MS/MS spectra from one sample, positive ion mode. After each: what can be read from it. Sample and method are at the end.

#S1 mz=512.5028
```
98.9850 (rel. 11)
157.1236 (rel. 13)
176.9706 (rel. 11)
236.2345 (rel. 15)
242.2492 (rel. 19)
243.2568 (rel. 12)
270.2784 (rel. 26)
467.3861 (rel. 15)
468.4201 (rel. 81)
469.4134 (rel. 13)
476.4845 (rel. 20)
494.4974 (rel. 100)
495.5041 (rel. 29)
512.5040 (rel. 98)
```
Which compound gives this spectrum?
Ion formula probably C32H66NO3+. A better scan would help confirm this. Observed at 9.4 min.

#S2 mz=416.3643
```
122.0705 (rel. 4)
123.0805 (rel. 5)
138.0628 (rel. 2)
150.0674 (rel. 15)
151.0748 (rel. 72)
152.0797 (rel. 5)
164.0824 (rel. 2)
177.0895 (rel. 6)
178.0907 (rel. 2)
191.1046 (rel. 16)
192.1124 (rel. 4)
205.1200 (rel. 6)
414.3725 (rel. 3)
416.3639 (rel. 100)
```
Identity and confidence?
Low-mass fragments fit 123.0805 C8H11O+, 122.0705 C6H8N3+. Observed at 9.4 min.

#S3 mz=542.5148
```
226.2537 (rel. 7) "C15H32N+"
240.2693 (rel. 10) "C16H34N+"
252.2680 (rel. 28) "C17H34N+"
253.2682 (rel. 14)
270.2805 (rel. 58)
271.2837 (rel. 8)
272.2576 (rel. 5) "C16H34NO2+"
506.4966 (rel. 9)
507.5039 (rel. 6)
524.5045 (rel. 85) "C33H66NO3+"
525.5062 (rel. 39)
526.5196 (rel. 7)
540.5295 (rel. 6)
542.5139 (rel. 100) "C33H68NO4+ precursor"
```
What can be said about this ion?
Ion C33H68NO4+, likely [M+H]+ of C33H67NO4; structure open. A better scan would help confirm this. Confidence 0.78. Observed at 9.4 min.

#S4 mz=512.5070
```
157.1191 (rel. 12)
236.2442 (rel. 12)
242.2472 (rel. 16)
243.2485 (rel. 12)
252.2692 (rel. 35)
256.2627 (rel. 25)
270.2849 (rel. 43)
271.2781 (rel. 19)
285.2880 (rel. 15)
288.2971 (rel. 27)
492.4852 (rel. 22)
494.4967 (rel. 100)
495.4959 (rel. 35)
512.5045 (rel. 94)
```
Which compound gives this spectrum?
Composition C32H66NO3+; not identified further. A better scan would help confirm this. Observed at 9.4 min.

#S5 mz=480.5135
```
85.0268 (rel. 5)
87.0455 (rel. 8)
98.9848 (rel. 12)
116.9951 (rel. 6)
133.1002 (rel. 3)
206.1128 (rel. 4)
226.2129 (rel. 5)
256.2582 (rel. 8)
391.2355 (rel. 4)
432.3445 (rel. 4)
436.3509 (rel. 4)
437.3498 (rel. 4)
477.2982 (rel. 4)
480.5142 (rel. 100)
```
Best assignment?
Ion formula probably C32H66NO+. A better scan would help confirm this. Observed at 9.4 min.

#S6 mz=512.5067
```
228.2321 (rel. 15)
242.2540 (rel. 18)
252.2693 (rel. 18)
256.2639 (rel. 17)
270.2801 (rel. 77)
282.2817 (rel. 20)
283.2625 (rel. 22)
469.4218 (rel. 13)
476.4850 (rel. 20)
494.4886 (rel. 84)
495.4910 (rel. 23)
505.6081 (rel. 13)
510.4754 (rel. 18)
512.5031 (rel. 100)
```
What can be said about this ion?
Composition C32H66NO3+; not identified further. A better scan would help confirm this. Observed at 9.4 min.

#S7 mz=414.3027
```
109.0990 (rel. 5)
121.0996 (rel. 4)
123.0810 (rel. 8) "C8H11O+"
123.1163 (rel. 4)
131.0785 (rel. 4)
150.0642 (rel. 18)
151.0747 (rel. 100) "C9H11O2+"
152.0843 (rel. 7)
158.0819 (rel. 5)
158.9014 (rel. 4)
165.0891 (rel. 4)
177.0922 (rel. 7)
191.1082 (rel. 21)
216.1766 (rel. 5)
```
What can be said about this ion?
Composition C26H40NO3+; not identified further. A better scan would help confirm this. Confidence 0.97. Observed at 9.5 min.

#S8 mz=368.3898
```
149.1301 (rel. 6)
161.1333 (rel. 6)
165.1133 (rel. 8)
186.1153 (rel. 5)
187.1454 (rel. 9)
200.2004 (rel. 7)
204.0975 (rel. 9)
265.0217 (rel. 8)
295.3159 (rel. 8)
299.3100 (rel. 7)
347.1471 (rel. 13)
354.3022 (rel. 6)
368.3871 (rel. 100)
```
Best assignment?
Ion formula probably C24H50NO+. A better scan would help confirm this. Observed at 9.5 min.

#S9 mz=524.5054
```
203.1464 (rel. 12)
227.2043 (rel. 14)
252.2736 (rel. 13)
264.2668 (rel. 100) "C18H34N+"
265.2742 (rel. 44)
311.2867 (rel. 15)
480.4975 (rel. 15)
505.9455 (rel. 12)
506.4934 (rel. 54) "C33H64NO2+"
507.4988 (rel. 27)
508.4697 (rel. 12) "C32H62NO3+"
509.4079 (rel. 11)
522.4811 (rel. 12)
522.5929 (rel. 51)
```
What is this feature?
Ion C33H66NO3+, likely [M+H]+ of C33H65NO3; structure open. Likely class: Sphingolipids. Confidence 0.95. Observed at 9.5 min.

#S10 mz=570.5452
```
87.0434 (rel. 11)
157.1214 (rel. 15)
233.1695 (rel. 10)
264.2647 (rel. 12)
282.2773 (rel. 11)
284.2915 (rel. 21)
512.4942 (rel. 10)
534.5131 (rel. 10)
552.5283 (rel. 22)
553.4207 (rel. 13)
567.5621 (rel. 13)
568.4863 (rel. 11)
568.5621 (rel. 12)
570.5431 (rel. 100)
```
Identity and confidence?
Ion formula probably C35H72NO4+. Observed at 9.5 min.

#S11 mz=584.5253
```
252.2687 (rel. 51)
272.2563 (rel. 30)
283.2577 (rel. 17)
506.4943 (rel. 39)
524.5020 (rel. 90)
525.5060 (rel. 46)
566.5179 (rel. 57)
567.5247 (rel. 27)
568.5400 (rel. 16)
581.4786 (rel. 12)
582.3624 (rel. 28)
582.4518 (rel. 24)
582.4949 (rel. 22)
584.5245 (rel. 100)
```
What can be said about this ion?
A weak lead: Cer 35:1;O4, C35H69NO5, [M+H]+. Observed at 9.6 min.

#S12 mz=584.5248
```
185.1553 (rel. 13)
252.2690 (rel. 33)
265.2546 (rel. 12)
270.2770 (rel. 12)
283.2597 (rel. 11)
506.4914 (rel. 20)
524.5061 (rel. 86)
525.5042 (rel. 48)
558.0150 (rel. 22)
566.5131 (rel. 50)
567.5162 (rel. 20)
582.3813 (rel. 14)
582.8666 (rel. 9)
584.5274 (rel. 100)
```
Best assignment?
Ion formula probably C35H70NO5+. A better scan would help confirm this. Observed at 9.6 min.

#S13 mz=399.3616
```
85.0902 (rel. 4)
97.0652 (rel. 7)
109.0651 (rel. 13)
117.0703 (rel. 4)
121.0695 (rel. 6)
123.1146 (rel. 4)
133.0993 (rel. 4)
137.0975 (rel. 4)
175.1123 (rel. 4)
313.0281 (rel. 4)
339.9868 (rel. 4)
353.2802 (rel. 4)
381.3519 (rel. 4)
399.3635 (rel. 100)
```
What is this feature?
Composition C28H47O+; not identified further. Observed at 9.6 min.

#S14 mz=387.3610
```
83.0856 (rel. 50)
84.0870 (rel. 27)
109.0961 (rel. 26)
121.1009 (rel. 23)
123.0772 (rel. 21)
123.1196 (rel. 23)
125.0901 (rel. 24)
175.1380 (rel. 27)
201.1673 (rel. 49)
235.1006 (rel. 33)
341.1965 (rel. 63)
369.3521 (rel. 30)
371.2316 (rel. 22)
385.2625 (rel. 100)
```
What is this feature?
Composition C27H47O+; not identified further. A better scan would help confirm this. Observed at 9.6 min.

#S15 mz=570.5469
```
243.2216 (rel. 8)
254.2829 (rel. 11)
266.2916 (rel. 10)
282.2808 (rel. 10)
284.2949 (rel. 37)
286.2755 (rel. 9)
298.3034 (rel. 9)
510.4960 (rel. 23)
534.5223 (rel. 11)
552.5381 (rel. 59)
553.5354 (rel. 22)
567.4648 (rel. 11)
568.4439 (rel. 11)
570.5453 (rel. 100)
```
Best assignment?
Composition C35H72NO4+; not identified further. A better scan would help confirm this. Observed at 9.6 min.

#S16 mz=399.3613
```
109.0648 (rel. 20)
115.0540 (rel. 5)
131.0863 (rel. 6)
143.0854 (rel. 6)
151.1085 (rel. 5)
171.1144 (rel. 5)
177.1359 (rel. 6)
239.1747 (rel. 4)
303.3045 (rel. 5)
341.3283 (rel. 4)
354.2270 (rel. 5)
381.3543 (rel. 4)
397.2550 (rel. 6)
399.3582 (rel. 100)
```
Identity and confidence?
Candidate ion formulas, none certain: C28H47O+, score 0.55. Under C28H47O+: main product ions: 303.3045 C22H39+, 143.0854 C11H11+, 115.0540 C9H7+, 109.0648 C7H9O+. Observed at 9.6 min.

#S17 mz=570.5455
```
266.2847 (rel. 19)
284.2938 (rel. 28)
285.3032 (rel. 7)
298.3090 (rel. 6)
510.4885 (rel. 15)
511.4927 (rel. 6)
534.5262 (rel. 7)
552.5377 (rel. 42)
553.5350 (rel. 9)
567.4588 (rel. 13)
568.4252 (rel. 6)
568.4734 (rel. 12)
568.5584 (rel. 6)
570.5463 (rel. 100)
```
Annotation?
Composition C35H72NO4+; not identified further. Observed at 9.6 min.

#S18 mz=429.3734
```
163.1097 (rel. 10)
165.0904 (rel. 48) "C10H13O2+"
166.0932 (rel. 8)
175.1129 (rel. 5)
177.0898 (rel. 6) "C11H13O2+"
178.0911 (rel. 3)
191.1070 (rel. 8) "C12H15O2+"
205.1201 (rel. 6)
219.1365 (rel. 6) "C14H19O2+"
275.1955 (rel. 4)
411.3607 (rel. 3) "C29H47O+"
427.3030 (rel. 18)
427.3683 (rel. 3)
429.3732 (rel. 100) "C29H49O2+ precursor"
```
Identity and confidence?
Composition C29H49O2+; not identified further. A better scan would help confirm this. Confidence 0.94. Observed at 9.7 min.
Structure candidates for C29H48O2 [M+H]+, most likely first: 30% C=C(C)CCCC(C)CCCC(C)CCCC1(C)CCc2c(C)c(O)c(C)c(C)c2O1; 3% C=C(C)C(CCC(C)CCCC(C)C)CCC1(C)CCc2c(C)c(O)c(C)c(C)c2O1; 67% other

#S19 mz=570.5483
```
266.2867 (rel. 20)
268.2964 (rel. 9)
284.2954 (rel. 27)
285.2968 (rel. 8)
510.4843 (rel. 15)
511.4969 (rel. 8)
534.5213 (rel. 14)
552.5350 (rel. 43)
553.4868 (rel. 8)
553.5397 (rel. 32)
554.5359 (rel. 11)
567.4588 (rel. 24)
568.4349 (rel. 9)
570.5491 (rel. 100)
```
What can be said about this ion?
Mass differences fit H2O to 552.5350. Candidate ion formulas, none certain: C35H72NO4+, score 0.71. If right, neutral C35H71NO4, [M+H]+. Under C35H72NO4+: peaks explained: 552.5350 C35H70NO3+, 534.5213 C35H68NO2+, 510.4843 C32H64NO3+, 284.2954 C18H38NO+. Observed at 9.7 min.

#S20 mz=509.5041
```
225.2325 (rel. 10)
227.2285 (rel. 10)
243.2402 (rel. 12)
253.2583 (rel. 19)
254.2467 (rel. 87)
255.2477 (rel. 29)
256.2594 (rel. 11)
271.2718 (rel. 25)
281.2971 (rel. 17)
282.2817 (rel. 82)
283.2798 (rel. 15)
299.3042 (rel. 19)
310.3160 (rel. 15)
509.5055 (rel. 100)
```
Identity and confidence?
Ion formula probably C32H65N2O2+. A better scan would help confirm this. Observed at 9.7 min.

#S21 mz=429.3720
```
83.0839 (rel. 2)
149.0961 (rel. 7) "C10H13O+"
163.1108 (rel. 9) "C11H15O+"
164.0809 (rel. 5)
165.0904 (rel. 43) "C10H13O2+"
166.0934 (rel. 6)
177.0886 (rel. 6)
191.1052 (rel. 3) "C12H15O2+"
201.1269 (rel. 3) "C14H17O+"
205.1213 (rel. 10) "C13H17O2+"
219.1380 (rel. 4) "C14H19O2+"
317.2495 (rel. 2)
427.3007 (rel. 12)
429.3718 (rel. 100) "C29H49O2+ precursor"
```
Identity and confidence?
Ion C29H49O2+, likely [M+H]+ of C29H48O2; structure open. Likely class: Prenol lipids. Confidence 0.71. Observed at 9.7 min.
Structure candidates for C29H48O2 [M+H]+, most likely first: 30% C=C(C)CCCC(C)CCCC(C)CCCC1(C)CCc2c(C)c(O)c(C)c(C)c2O1; 3% C=C(C)C(CCC(C)CCCC(C)C)CCC1(C)CCc2c(C)c(O)c(C)c(C)c2O1; 67% other

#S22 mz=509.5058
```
87.0431 (rel. 9) "C4H7O2+"
226.2156 (rel. 16) "C14H28NO+"
243.2561 (rel. 8)
247.2424 (rel. 9) "C18H31+"
253.2689 (rel. 15)
254.2478 (rel. 100) "C16H32NO+"
255.2541 (rel. 10)
265.2535 (rel. 8) "C18H33O+"
271.2750 (rel. 9) "C16H35N2O+"
282.2835 (rel. 55)
283.2841 (rel. 15)
310.3224 (rel. 11)
507.3214 (rel. 11)
509.5044 (rel. 37) "C32H65N2O2+ precursor"
```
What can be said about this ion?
Ion formula probably C32H65N2O2+. A better scan would help confirm this. Confidence 0.75. Observed at 9.7 min.
Structure candidates for C32H64N2O2 [M+H]+, most likely first: 11% N-[2-(tetradecanoylamino)ethyl]hexadecanamide, CCCCCCCCCCCCCCCC(=O)NCCNC(=O)CCCCCCCCCCCCC; 3% N-[4-(tetradecanoylamino)butyl]tetradecanamide, CCCCCCCCCCCCCC(=O)NCCCCNC(=O)CCCCCCCCCCCCC; 86% other

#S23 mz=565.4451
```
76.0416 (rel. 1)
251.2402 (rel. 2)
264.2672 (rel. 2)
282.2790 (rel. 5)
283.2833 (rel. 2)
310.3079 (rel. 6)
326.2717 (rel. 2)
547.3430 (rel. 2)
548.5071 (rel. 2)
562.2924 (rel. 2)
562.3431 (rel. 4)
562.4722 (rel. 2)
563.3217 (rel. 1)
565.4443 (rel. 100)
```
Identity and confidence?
Ion formula probably C32H62NaO6+. Another ion of the same compound would help confirm this. Observed at 9.7 min.

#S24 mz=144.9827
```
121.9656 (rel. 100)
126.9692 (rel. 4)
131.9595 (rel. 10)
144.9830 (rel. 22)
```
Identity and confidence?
Reads as inorganic or metal-containing ion. Confidence 0.80. Observed at 9.7 min.

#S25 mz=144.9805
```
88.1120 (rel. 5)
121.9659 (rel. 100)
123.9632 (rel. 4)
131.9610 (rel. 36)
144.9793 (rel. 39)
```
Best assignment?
Reads as inorganic or metal-containing ion. Confidence 0.80. Observed at 9.8 min.

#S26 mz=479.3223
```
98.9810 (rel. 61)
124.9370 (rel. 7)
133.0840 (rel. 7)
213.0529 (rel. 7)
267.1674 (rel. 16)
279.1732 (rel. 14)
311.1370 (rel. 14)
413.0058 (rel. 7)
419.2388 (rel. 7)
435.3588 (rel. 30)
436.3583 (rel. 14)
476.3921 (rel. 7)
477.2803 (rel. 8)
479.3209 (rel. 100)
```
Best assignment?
Ion formula probably C28H47O4S+. A better scan would help confirm this. Some main peaks are unassigned, so the spectrum may be mixed. Observed at 9.8 min.

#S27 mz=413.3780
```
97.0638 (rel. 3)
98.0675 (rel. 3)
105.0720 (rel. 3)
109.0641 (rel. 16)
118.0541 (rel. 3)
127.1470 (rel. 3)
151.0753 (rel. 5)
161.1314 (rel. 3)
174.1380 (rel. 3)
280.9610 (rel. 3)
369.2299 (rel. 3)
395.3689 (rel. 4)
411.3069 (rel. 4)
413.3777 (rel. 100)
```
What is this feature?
Ion formula probably C29H49O+. Observed at 9.8 min.

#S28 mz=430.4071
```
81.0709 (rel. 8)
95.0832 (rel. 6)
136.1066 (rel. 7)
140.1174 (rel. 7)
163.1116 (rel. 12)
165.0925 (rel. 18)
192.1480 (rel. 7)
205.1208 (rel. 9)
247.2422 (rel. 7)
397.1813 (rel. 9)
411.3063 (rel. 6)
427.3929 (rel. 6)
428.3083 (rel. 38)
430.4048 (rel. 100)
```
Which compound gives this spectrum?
Ion formula probably C29H52NO+. A better scan would help confirm this. Observed at 9.9 min.

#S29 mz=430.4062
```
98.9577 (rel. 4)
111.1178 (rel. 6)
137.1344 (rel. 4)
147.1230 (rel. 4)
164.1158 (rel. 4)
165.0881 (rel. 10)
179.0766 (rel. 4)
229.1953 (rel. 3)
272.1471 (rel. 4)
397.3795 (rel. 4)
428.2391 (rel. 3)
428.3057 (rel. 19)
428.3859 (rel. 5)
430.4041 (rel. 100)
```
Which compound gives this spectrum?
Ion formula probably C29H52NO+. A better scan would help confirm this. Observed at 9.9 min.

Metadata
Organism: Homo sapiens
Instrument: maXis
Study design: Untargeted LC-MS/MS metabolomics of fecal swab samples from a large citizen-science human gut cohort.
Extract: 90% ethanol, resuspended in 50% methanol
Clinical group: unhealthy (not otherwise specified)
Material: feces
Dataset: AmericanGut3K dataset
